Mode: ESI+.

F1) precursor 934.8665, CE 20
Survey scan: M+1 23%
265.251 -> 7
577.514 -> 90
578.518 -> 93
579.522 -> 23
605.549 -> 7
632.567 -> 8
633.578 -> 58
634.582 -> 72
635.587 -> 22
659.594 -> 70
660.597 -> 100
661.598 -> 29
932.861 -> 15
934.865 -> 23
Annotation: Ion formula C59H114NO6+; adduct and structure open. What was isolated is the M+2 isotope of that ion. Retention 10.1 min.

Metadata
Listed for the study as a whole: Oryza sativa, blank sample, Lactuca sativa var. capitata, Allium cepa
Acquired on: Waters Xevo G2 Q-Tof
This injection: tissue: seed; organism: Brassica napus
Title: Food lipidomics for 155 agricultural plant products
